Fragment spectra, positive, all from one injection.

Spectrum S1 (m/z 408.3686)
strong (>30%): 85.101 [C6H13+]
medium (5-30%): 81.019 [CH5O4+] 89.060 99.117 [C7H15+] 117.091 [C6H13O2+] 133.086 141.164 [C10H21+] 195.123 [C8H19O5+] 251.185 [C12H27O5+] 391.344
Annotation: [M+NH4]+ of C22H46O5; a weak lead is 2-[2-[2-(2-tetradecoxyethoxy)ethoxy]ethoxy]ethanol, CCCCCCCCCCCCCCOCCOCCOCCOCCO or something close to it. Likely class: Organooxygen compounds. (p = 0.51). tR 678 s.
Ranked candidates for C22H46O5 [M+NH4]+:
CCCCCCCCCCOCC(C)OCC(C)OCC(C)OCC(C)O (0.25)
2-[2-[2-(2-tetradecoxyethoxy)ethoxy]ethoxy]ethanol, CCCCCCCCCCCCCCOCCOCCOCCOCCO (0.14)
1-[2-[2-[2-(2-butoxyethoxy)ethoxy]ethoxy]ethoxy]decane, CCCCCCCCCCOCCOCCOCCOCCOCCCC (0.10)
other (0.51)

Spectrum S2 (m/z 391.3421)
strong (>30%): 85.101 [C6H13+] 117.091 [C6H13O2+] 271.169
medium (5-30%): 83.086 [C6H11+] 89.060 97.101 [C7H13+] 107.086 [C8H11+] 149.023 159.116 [C12H15+] 359.259
Annotation: [M+H]+ of C22H46O5; a weak lead is 2-[2-[2-(2-tetradecoxyethoxy)ethoxy]ethoxy]ethanol, CCCCCCCCCCCCCCOCCOCCOCCOCCO or something close to it. Likely class: Organooxygen compounds. This scan alone may not settle the call. (p = 0.56). tR 678 s.
Ranked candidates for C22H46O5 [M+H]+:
2-[2-[2-(2-tetradecoxyethoxy)ethoxy]ethoxy]ethanol, CCCCCCCCCCCCCCOCCOCCOCCOCCO (0.56)
other (0.44)

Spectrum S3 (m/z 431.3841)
strong (>30%): 81.070 [C6H9+] 93.070 [C7H9+] 95.085 [C7H11+] 107.085 [C8H11+] 109.101 [C8H13+] 121.101 [C9H13+] 131.085 [C10H11+] 173.133 [C13H17+] 228.196 [C13H26NO2+] 312.297
Annotation: Ion formula probably C24H51N2O4+. Another ion of the same compound would help confirm this. (p = 0.51). tR 680 s.

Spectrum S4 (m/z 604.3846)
strong (>30%): 87.044 [C4H7O2+] 177.127 [C12H17O+ (piece *Cc1cc(C)c(O)c(C(C)(C)C)c1)] 207.102 [C12H15O3+] 263.164 [C16H23O3+ (piece *CCOC(=O)CCc1cc(C)c(O)c(C(C)(C)C)c1)]
medium (5-30%): 121.065 [C8H9O+] 163.075 [C10H11O2+] 219.137 [C14H19O2+ (piece *C(=O)CCc1cc(C)c(O)c(C(C)(C)C)c1)] 572.414
weak (<5%): 427.304 [C24H43O6+]
Annotation: Likely Cc1cc(CCC(=O)OCCOCCOCCOC(=O)CCc2cc(C)c(O)c(C(C)(C)C)c2)cc(C(C)(C)C)c1O (C34H50O8, [M+NH4]+). Likely class: Benzene and substituted derivatives. (p = 0.84). tR 682 s.
Ranked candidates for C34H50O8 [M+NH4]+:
Cc1cc(CCC(=O)OCCOCCOCCOC(=O)CCc2cc(C)c(O)c(C(C)(C)C)c2)cc(C(C)(C)C)c1O (0.84)
other (0.16)

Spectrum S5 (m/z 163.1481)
strong (>30%): 81.045 81.070 [C6H9+] 95.086 [C7H11+] 107.085 [C8H11+] 121.101 [C9H13+] 163.148 [C12H19+ (precursor)]
medium (5-30%): 79.054 [C6H7+] 82.053 93.070 [C7H9+] 123.079
Annotation: Ion formula probably C12H19+. (p = 0.80). tR 684 s.

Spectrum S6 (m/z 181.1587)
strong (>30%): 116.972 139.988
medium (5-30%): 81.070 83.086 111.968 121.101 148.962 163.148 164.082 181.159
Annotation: The ion is C12H21O+. This scan alone may not settle the call. Much of the strong signal is not assigned to this ion. tR 684 s.

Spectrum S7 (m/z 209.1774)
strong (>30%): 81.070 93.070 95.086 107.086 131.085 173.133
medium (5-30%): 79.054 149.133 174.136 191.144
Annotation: Fragments with one fitting formula: 149.133 C11H17+. tR 684 s.

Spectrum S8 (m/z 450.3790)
strong (>30%): 83.086 [C6H11+] 119.085 [C9H11+] 179.106 [C11H15O2+] 283.263
medium (5-30%): 95.086 [C7H11+] 107.086 [C8H11+] 123.081 [C8H11O+] 157.086 [C8H13O3+] 283.235 433.330
Annotation: C24H52NO6+; most likely C24H48O6 as [M+NH4]+. No structure assigned. (p = 0.76). tR 688 s.
Ranked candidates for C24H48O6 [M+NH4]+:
2-[2-[2-(2-hydroxyethoxy)ethoxy]ethoxy]ethyl hexadecanoate, CCCCCCCCCCCCCCCC(=O)OCCOCCOCCOCCO (0.39)
other (0.61)

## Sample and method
Source given for the study: environmental samples
Acquired on: Q Exactive
Preparation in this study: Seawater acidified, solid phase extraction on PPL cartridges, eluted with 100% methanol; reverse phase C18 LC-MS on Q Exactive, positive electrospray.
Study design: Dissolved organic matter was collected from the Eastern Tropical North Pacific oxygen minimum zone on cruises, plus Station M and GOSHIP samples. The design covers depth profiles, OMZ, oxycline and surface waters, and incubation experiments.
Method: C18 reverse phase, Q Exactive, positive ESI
Extract: solid phase extraction (PPL), methanol
Material: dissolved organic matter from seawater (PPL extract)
Study: Lab ETNP 2017 and 2018
